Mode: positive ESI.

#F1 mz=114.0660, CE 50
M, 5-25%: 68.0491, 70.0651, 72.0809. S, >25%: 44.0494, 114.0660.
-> [M+H]+ of C4H7N3O, probably Creatinine, CN1CC(=O)NC1=N. Observed at 1121 s.
Assigned peaks: 44.0494 = C2H6N+; 114.0660 = precursor
Possible structures for C4H7N3O [M+H]+ (probability): Creatinine, CN1CC(=O)NC1=N: 0.85; none of these: 0.15

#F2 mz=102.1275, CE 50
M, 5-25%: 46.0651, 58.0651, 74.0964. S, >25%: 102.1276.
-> [M+H]+ of C6H15N, probably Triethylamine, CCN(CC)CC. Observed at 1121 s.
Assigned peaks: 46.0651 = C2H8N+; 58.0651 = C3H8N+; 74.0964 = C4H12N+; 102.1276 = precursor
Possible structures for C6H15N [M+H]+ (probability): Triethylamine, CCN(CC)CC: 0.71; none of these: 0.29

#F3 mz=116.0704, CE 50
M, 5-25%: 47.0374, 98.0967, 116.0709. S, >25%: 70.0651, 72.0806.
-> Ion C5H10NO2+, likely [M+H]+ of C5H9NO2; structure open. Class: Carboxylic acids and derivatives. The spectrum may be mixed. Observed at 1122 s.
Assigned peaks: 70.0651 = C4H8N+; 72.0806 = C4H10N+; 116.0709 = precursor
Possible structures for C5H9NO2 [M+H]+ (probability): Proline, O=C(O)C1CCCN1: 0.34; none of these: 0.66

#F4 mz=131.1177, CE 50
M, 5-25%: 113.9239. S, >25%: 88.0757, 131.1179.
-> Ion C6H15N2O+, likely [M+H]+ of C6H14N2O; structure open. A better scan would help confirm this. Observed at 1122 s.
Assigned peaks: 88.0757 = C4H10NO+; 131.1179 = precursor

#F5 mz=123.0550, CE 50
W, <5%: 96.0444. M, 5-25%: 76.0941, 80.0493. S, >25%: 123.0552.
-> Tentatively Nicotinamide, NC(=O)c1cccnc1 (C6H6N2O, [M+H]+). Observed at 1122 s.
Assigned peaks: 80.0493 = C5H6N+; 96.0444 = C5H6NO+; 123.0552 = precursor
Possible structures for C6H6N2O [M+H]+ (probability): Nicotinamide, NC(=O)c1cccnc1: 0.54; Isonicotinamide, NC(=O)c1ccncc1: 0.16; none of these: 0.30

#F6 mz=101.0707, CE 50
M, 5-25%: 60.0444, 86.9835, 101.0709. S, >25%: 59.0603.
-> Ion C4H9N2O+, likely [M+H]+ of C4H8N2O; structure open. Observed at 1122 s.
Assigned peaks: 59.0603 = C2H7N2+; 60.0444 = C2H6NO+; 101.0709 = precursor

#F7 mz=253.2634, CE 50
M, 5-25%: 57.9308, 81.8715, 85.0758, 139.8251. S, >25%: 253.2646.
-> Tentative composition C16H33N2+. Observed at 1122 s.

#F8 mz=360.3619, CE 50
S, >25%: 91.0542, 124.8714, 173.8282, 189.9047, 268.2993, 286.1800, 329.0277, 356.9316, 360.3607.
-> [M]+ of C25H46N; a weak lead is Cetalkonium, CCCCCCCCCCCCCCCC[N+](C)(C)Cc1ccccc1 or something close to it. Much of the strong signal is not assigned to this ion. Observed at 1123 s.

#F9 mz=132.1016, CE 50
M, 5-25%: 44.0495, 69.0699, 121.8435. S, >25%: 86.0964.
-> [M+H]+ of C6H13NO2; probably Leucine, CC(C)CC(N)C(=O)O or a near isomer. Class: Carboxylic acids and derivatives. Observed at 1123 s.
Assigned peaks: 44.0495 = C2H6N+; 69.0699 = C5H9+; 86.0964 = C5H12N+
Possible structures for C6H13NO2 [M+H]+ (probability): Leucine, CC(C)CC(N)C(=O)O: 0.82; none of these: 0.18

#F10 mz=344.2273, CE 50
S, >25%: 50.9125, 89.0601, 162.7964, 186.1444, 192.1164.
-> [M+NH4]+ of C14H30O8, probably heptaethylene glycol, OCCOCCOCCOCCOCCOCCOCCO. Much of the strong signal is not assigned to this ion. Observed at 1123 s.

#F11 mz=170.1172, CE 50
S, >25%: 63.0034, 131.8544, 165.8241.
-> Tentative composition C9H16NO2+. Much of the strong signal is not assigned to this ion. Observed at 1123 s.

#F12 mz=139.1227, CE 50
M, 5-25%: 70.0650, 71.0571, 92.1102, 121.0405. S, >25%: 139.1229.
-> Tentative composition C8H15N2+. Observed at 1124 s.

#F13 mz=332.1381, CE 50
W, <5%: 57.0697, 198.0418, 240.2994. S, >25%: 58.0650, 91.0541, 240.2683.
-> Fragments with one fitting formula: 91.0541 C7H7+, 58.0650 C3H8N+. Candidate ion formulas, none certain: C11H28NO6P2+ (score 0.16, explains 70%). The spectrum may be mixed. Observed at 1124 s.

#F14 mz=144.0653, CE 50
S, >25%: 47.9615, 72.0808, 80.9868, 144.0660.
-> Ion C6H10NO3+, likely [M+H]+ of C6H9NO3; structure open. Observed at 1124 s.

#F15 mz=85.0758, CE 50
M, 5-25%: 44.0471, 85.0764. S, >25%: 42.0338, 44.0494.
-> Tentative composition C4H9N2+. Observed at 1125 s.
Assigned peaks: 42.0338 = C2H4N+; 44.0494 = C2H6N+; 85.0764 = precursor

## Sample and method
Acquired on: Thermo Orbitrap Exploris 240
Run type: pooled QC
This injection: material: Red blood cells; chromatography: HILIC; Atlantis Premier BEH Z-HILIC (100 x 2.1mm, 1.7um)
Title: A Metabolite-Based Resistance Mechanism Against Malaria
